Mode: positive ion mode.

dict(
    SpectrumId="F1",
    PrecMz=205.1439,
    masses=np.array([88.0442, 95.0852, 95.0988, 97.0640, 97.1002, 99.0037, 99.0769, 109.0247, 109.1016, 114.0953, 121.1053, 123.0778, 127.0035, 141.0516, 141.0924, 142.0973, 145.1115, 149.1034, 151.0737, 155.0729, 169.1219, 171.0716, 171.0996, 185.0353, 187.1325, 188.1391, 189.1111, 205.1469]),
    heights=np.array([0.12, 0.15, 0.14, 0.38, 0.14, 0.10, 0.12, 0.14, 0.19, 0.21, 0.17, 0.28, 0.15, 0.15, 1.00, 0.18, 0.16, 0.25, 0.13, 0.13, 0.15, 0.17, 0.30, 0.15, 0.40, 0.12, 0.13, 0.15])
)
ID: Composition C10H21O4+; not identified further. Some main peaks are unassigned, so the spectrum may be mixed. RT = 2.8 min

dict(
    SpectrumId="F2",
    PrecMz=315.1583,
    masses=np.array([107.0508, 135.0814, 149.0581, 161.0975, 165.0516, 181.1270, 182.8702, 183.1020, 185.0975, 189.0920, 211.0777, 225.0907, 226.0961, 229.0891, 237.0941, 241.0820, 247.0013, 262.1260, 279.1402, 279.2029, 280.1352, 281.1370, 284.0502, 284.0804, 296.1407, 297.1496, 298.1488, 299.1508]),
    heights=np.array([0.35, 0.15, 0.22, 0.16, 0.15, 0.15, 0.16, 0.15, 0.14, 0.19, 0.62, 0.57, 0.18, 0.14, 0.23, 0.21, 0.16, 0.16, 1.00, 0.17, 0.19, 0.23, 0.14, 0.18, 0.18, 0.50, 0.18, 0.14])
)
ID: C19H23O4+; most likely C19H22O4 as [M+H]+. No structure assigned. Some main peaks are unassigned, so the spectrum may be mixed. RT = 2.8 min

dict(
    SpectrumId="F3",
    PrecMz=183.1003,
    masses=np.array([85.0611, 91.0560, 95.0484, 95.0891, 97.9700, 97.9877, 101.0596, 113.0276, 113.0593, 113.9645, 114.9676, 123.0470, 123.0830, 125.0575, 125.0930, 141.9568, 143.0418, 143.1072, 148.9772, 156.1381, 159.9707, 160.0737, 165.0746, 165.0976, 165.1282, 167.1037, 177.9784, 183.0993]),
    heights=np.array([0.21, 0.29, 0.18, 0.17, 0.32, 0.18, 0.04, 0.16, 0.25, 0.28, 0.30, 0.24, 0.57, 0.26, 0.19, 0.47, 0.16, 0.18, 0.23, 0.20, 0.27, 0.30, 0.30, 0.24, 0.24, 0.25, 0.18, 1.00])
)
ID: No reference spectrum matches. Formula: undetermined. By mass alone: 143.1072 C8H15O2+. RT = 2.8 min

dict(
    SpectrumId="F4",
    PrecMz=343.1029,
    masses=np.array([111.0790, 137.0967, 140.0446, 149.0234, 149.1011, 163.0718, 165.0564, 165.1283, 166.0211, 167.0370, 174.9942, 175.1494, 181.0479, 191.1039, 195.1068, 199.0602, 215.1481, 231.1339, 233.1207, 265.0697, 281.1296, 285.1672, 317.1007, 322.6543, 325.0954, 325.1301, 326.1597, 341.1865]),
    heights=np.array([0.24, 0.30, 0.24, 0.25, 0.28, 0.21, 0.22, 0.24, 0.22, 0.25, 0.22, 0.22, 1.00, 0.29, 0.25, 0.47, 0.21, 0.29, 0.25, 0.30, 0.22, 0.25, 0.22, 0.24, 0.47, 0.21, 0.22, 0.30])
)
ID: Tentative composition C15H19O9+. Some main peaks are unassigned, so the spectrum may be mixed. RT = 2.9 min

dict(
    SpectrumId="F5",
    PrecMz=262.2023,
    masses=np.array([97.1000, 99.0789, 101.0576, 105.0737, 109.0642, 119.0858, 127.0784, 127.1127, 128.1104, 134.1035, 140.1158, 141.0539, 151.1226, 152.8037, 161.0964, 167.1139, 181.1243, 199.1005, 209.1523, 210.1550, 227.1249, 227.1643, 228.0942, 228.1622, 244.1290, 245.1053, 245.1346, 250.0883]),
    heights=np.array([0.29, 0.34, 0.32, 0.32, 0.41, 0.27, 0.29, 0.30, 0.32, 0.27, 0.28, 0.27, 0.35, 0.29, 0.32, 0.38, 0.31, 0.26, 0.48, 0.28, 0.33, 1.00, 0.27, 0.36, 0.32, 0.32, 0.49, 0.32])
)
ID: Tentative composition C13H28NO4+. Some main peaks are unassigned, so the spectrum may be mixed. RT = 2.9 min

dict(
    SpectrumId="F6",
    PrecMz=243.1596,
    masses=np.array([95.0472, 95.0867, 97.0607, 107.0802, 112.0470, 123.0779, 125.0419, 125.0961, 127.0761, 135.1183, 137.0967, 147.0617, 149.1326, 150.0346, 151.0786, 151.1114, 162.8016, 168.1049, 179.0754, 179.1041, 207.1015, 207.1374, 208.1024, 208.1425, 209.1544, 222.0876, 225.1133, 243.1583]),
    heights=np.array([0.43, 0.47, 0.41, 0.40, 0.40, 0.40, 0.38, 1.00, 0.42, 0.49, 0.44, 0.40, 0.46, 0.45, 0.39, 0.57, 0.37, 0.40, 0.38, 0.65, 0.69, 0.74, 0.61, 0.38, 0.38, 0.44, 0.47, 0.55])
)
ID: Tentative composition C13H23O4+. This scan alone may not settle the call. Some main peaks are unassigned, so the spectrum may be mixed. RT = 2.9 min

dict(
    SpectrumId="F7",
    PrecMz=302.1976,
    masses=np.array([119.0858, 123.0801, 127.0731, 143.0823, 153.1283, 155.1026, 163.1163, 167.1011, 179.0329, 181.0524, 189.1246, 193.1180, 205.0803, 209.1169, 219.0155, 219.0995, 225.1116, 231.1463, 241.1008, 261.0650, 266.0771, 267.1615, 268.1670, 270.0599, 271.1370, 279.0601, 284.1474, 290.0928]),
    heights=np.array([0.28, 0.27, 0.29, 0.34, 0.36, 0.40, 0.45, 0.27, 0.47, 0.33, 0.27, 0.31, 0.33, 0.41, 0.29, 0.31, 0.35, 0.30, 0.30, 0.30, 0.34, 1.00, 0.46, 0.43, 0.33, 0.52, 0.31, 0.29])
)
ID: Tentative composition C15H28NO5+. Some main peaks are unassigned, so the spectrum may be mixed. RT = 2.9 min

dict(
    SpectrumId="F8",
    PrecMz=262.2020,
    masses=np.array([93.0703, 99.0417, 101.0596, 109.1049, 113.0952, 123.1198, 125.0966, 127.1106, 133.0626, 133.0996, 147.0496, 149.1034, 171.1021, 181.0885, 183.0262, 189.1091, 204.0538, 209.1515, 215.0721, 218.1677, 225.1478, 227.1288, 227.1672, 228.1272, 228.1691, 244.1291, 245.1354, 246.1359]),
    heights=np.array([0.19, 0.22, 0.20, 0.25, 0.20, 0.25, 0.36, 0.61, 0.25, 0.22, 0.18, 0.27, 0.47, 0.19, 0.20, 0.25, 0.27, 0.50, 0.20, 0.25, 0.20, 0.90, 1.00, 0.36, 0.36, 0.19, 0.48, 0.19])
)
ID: Tentative composition C13H28NO4+. This scan alone may not settle the call. Some main peaks are unassigned, so the spectrum may be mixed. RT = 2.9 min

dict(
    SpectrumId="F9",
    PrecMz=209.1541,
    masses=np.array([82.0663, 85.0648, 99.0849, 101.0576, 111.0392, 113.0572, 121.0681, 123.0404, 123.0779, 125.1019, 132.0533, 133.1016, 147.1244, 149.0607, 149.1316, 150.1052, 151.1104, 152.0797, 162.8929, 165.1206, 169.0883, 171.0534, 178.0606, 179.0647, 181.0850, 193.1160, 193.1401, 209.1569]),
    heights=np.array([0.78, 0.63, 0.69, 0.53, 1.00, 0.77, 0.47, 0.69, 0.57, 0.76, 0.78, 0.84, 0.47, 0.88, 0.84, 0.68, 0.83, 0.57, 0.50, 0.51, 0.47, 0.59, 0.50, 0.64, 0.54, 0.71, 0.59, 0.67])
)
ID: Tentative composition C13H21O2+. Some main peaks are unassigned, so the spectrum may be mixed. RT = 2.9 min

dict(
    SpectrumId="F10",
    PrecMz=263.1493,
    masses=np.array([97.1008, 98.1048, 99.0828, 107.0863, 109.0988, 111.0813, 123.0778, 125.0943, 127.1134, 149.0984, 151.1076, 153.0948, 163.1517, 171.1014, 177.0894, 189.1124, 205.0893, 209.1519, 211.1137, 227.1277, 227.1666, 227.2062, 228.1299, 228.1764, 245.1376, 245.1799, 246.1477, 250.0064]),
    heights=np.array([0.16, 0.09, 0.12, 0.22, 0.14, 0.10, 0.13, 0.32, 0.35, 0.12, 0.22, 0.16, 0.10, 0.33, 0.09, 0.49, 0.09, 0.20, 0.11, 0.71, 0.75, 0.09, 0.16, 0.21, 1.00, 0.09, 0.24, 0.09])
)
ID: A weak lead: MG 9:1;O2, C12H22O6, [M+H]+. Estimated probability 0.69. RT = 3.0 min.
Assigned peaks: 97.1008: C7H13+; 107.0863: C8H11+; 111.0813: C7H11O+; 171.1014: C9H15O3+ (C3H8O3 lost); 189.1124: C9H17O4+ (C3H6O2 lost); 227.1277: C12H19O4+ (2 H2O lost); 245.1376: C12H21O5+ (H2O lost)

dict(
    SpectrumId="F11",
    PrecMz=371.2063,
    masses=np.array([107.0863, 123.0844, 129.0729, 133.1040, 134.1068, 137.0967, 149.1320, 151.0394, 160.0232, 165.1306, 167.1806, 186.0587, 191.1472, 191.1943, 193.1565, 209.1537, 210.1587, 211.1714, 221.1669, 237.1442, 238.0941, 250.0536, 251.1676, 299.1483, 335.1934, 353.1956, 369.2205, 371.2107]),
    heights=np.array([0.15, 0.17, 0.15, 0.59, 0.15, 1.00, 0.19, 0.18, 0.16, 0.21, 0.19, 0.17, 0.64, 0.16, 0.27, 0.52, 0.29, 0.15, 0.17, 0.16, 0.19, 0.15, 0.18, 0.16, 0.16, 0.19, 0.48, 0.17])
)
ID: Composition C19H31O7+; not identified further. Some main peaks are unassigned, so the spectrum may be mixed. RT = 3.0 min

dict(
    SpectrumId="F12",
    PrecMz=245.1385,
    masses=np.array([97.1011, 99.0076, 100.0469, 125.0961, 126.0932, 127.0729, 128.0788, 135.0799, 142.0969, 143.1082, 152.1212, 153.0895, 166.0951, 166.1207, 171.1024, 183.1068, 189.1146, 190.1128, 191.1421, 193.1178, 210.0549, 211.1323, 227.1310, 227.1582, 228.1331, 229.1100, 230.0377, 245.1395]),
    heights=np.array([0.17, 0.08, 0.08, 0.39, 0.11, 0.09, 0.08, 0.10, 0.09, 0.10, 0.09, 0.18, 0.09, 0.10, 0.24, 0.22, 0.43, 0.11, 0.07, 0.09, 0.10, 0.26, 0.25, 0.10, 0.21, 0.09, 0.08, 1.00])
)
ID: Tentative composition C12H21O5+. May be an in-source fragment. RT = 3.0 min

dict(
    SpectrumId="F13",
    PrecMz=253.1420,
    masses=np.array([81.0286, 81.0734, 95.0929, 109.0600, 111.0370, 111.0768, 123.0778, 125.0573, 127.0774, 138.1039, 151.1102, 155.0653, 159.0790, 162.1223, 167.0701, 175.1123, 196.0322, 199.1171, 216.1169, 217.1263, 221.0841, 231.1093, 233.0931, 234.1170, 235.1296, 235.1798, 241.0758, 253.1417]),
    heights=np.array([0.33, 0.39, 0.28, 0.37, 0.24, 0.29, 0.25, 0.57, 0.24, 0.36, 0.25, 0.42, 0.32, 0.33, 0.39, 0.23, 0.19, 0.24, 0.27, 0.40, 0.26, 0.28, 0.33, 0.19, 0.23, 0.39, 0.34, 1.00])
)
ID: Tentative composition C14H21O4+. The call may need more than this one scan. Some main peaks are unassigned, so the spectrum may be mixed. RT = 3.0 min

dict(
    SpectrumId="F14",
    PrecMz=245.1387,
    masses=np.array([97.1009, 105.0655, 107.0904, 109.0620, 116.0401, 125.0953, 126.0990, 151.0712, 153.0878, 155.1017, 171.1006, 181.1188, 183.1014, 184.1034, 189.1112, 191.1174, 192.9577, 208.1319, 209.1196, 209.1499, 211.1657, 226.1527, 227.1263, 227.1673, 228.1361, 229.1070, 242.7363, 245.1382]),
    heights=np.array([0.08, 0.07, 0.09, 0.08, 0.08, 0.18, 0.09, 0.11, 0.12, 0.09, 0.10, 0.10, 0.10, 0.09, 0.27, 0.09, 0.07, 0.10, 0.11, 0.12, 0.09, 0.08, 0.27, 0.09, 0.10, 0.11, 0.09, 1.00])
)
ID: Tentative composition C12H21O5+. May be an in-source fragment. RT = 3.0 min

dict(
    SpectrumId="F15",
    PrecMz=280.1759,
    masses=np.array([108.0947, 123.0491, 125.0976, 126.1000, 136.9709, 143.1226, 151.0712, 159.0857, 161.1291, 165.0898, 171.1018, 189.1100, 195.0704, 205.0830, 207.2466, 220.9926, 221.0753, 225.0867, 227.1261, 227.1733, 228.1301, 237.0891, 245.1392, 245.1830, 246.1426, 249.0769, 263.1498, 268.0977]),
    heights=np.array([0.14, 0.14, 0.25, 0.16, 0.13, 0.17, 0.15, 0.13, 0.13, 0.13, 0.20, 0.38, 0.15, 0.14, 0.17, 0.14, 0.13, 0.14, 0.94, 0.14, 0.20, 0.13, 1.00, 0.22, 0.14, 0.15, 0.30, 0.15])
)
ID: A weak lead: MG 9:1;O2, C12H22O6, [M+NH4]+. Some main peaks are unassigned, so the spectrum may be mixed. RT = 3.0 min

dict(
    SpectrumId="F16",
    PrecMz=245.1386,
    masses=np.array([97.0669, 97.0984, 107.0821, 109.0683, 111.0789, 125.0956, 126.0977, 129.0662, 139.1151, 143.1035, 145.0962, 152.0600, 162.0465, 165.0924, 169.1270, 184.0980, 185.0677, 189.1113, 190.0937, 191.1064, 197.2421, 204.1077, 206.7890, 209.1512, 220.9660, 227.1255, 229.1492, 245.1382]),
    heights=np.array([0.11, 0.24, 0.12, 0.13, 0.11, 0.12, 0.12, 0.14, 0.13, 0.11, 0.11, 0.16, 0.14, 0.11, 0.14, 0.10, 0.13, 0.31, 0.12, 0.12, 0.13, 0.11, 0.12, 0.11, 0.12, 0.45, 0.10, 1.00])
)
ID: Tentative composition C12H21O5+. May be an in-source fragment. Some main peaks are unassigned, so the spectrum may be mixed. RT = 3.0 min

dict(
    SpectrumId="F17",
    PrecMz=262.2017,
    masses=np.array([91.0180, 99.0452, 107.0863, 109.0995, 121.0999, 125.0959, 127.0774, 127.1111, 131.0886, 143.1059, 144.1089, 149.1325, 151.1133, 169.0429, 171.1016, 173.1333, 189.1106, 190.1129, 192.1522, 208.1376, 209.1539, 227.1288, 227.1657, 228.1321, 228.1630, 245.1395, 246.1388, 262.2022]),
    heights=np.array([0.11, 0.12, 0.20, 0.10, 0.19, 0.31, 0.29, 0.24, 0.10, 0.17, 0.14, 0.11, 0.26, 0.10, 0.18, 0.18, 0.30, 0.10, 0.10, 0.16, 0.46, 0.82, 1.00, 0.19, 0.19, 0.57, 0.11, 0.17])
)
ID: Tentative composition C13H28NO4+. RT = 3.0 min

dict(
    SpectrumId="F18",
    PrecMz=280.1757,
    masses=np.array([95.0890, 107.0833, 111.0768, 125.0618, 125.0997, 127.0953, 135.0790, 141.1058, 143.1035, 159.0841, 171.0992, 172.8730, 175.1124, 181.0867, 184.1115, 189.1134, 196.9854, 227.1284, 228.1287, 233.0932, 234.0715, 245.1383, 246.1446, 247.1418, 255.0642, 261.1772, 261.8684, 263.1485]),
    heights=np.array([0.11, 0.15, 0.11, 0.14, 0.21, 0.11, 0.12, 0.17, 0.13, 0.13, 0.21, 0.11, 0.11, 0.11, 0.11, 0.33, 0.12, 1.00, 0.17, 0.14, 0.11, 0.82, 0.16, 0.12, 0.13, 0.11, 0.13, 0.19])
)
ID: A weak lead: MG 9:1;O2, C12H22O6, [M+NH4]+. RT = 3.0 min

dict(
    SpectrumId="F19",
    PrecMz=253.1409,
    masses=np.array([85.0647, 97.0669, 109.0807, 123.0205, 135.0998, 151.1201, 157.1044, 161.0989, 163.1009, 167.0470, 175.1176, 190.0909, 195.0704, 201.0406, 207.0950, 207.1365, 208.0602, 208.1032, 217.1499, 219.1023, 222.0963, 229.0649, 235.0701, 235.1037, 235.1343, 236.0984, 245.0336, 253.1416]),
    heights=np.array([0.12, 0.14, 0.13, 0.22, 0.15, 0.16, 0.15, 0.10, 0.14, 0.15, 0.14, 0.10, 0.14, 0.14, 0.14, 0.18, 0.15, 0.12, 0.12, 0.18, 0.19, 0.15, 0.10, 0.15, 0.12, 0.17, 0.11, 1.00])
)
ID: Tentative composition C12H22NaO4+. This scan alone may not settle the call. Some main peaks are unassigned, so the spectrum may be mixed. RT = 3.0 min

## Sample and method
Source given for the study: Homo sapiens
Instrument: maXis
Preparation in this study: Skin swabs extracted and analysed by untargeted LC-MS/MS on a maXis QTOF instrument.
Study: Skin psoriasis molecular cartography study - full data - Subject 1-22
